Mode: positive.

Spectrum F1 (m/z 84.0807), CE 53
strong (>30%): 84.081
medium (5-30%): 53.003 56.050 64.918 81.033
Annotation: Likely formula C5H9N ([M+H]+, ion C5H10N+). The spectrum may be mixed. It comes off at 464 s.

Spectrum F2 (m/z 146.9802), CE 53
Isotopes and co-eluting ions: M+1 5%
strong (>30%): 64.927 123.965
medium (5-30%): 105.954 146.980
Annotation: Likely inorganic or metal-containing ion. Estimated probability 0.80. It comes off at 464 s.

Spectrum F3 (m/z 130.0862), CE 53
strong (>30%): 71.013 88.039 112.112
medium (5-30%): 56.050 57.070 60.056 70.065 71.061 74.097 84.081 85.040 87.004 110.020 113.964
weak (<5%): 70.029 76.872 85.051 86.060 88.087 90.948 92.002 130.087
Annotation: Likely formula C6H11NO2 ([M+H]+, ion C6H12NO2+). Estimated probability 0.84. The spectrum may be mixed. It comes off at 464 s.
Peak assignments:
56.050 = C3H6N+
57.070 = C4H9+
70.065 = C4H8N+
71.013 = C3H3O2+
74.097 = C4H12N+
84.081 = C5H10N+
88.039 = C3H6NO2+
130.087 = C6H12NO2+ (precursor)
Ranked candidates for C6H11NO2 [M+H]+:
2-imino-4-methylpentanoic acid, CC(C)CC(=N)C(=O)O, p=0.04
3-oxo-N-propan-2-ylpropanamide, CC(C)NC(=O)CC=O, p=0.04
3-(propylamino)prop-2-enoic acid, CCCNC=CC(=O)O, p=0.04
none of these, p=0.88

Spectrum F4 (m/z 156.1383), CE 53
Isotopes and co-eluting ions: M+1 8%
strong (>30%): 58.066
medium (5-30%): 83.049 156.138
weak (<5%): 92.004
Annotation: [M+H]+ of C9H17NO, probably Triacetonamine, CC1(C)CC(=O)CC(C)(C)N1. Likely class: Piperidines. Estimated probability 0.85. It comes off at 464 s.
Peak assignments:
58.066 = C3H8N+
83.049 = C5H7O+
156.138 = C9H18NO+ (precursor)
Ranked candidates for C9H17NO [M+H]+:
Triacetonamine, CC1(C)CC(=O)CC(C)(C)N1, p=0.85
none of these, p=0.15

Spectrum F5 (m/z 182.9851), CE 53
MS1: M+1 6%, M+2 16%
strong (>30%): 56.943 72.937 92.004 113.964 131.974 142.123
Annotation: Likely inorganic or metal-containing ion. Estimated probability 0.80. It comes off at 467 s.

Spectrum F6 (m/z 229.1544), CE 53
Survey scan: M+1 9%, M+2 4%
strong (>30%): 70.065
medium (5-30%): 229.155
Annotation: Likely formula C11H20N2O3 ([M+H]+, ion C11H21N2O3+). Estimated probability 0.74. It comes off at 467 s.
Peak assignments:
70.065 = C4H8N+
229.155 = C11H21N2O3+ (precursor)
Ranked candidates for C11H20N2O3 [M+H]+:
Pro-ile, CCC(C)C(NC(=O)C1CCCN1)C(=O)O, p=0.22
none of these, p=0.78

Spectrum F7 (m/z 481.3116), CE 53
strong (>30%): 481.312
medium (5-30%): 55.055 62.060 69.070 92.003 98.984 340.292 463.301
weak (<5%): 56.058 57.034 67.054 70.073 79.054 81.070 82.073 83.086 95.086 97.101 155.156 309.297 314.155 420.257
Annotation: The ion is C23H47NO7P+. What was isolated is the M+1 isotope of that ion. Estimated probability 0.98. It comes off at 468 s.

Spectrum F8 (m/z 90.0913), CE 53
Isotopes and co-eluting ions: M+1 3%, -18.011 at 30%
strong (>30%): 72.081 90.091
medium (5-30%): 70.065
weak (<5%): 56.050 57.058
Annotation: [M+H]+ of C4H11NO, probably Dimethylethanolamine, CN(C)CCO. Likely class: Organonitrogen compounds. Estimated probability 0.77. It comes off at 470 s.
Peak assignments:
72.081 = C4H10N+
90.091 = C4H12NO+ (precursor)
Ranked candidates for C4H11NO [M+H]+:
Dimethylethanolamine, CN(C)CCO, p=0.77
none of these, p=0.23

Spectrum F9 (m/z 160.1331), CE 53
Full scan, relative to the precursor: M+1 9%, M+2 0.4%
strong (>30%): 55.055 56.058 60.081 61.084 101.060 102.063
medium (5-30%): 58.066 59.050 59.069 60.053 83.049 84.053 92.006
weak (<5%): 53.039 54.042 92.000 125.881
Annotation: The ion is C8H18NO2+. Some main peaks are unassigned, so the spectrum may be mixed. It comes off at 471 s.

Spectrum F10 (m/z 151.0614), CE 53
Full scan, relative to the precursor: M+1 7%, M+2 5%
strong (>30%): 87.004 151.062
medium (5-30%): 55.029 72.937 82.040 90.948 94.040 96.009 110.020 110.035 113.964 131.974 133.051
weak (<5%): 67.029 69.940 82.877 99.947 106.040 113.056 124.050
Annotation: The ion is C6H7N4O+. This scan alone may not settle the call. It comes off at 471 s.

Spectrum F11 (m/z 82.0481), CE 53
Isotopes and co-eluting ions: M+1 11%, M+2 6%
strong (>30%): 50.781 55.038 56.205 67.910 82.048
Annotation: The ion is C4H5N2+. What was isolated is the M+1 isotope of that ion. It comes off at 471 s.

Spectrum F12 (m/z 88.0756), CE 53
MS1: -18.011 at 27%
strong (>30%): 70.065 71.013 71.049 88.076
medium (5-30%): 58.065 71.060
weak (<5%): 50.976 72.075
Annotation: The ion is C4H10NO+. Estimated probability 1.00. It comes off at 474 s.
Peak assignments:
58.065 = C3H8N+
70.065 = C4H8N+
71.049 = C4H7O+
88.076 = C4H10NO+ (precursor)

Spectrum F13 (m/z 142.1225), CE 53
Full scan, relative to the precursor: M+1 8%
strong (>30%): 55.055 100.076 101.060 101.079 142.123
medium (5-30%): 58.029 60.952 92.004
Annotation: The ion is C8H16NO+. Some main peaks are unassigned, so the spectrum may be mixed. It comes off at 474 s.

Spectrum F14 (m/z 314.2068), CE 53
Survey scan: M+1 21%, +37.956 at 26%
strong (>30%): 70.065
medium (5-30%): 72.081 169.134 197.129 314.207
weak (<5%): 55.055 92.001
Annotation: Tentatively Pro-Val-Val, CC(C)C(NC(=O)C(NC(=O)C1CCCN1)C(C)C)C(=O)O or a related isomer (C15H27N3O4, [M+H]+). Estimated probability 0.66. It comes off at 474 s.
Peak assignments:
70.065 = C4H8N+
72.081 = C4H10N+
169.134 = C9H17N2O+
197.129 = C10H17N2O2+
314.207 = C15H28N3O4+ (precursor)
Ranked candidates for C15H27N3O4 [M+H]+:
Pro-Val-Val, CC(C)C(NC(=O)C(NC(=O)C1CCCN1)C(C)C)C(=O)O, p=0.66
none of these, p=0.34

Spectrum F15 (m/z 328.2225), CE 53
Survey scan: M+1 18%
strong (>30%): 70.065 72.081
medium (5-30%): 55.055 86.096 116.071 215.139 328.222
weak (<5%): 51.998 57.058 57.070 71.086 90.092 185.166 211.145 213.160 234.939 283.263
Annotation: Tentatively CCC(C)C(NC(=O)C1CCCN1C(=O)C(N)C(C)C)C(=O)O or a related isomer (C16H29N3O4, [M+H]+). Estimated probability 0.52. It comes off at 477 s.
Peak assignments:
55.055 = C4H7+
70.065 = C4H8N+
72.081 = C4H10N+
86.096 = C5H12N+
90.092 = C4H12NO+
116.071 = C5H10NO2+
213.160 = C11H21N2O2+
215.139 = C10H19N2O3+
328.222 = C16H30N3O4+ (precursor)
Ranked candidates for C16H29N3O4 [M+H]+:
Ile-Pro-Val, CCC(C)C(N)C(=O)N1CCCC1C(=O)NC(C(=O)O)C(C)C, p=0.28
Leu-Pro-Val, CC(C)CC(N)C(=O)N1CCCC1C(=O)NC(C(=O)O)C(C)C, p=0.10
CCC(C)C(NC(=O)C1CCCN1C(=O)C(N)C(C)C)C(=O)O, p=0.03
none of these, p=0.59

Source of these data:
Mass spectrometer: Thermo Q Exactive Orbitrap
Run type: pooled QC
Run details: treatment group: Quality Control; material: Duodenum; chromatography: HILIC; Merck SeQuant ZIC-HILIC (150 x 2.1 mm, 5 µm)
Dataset: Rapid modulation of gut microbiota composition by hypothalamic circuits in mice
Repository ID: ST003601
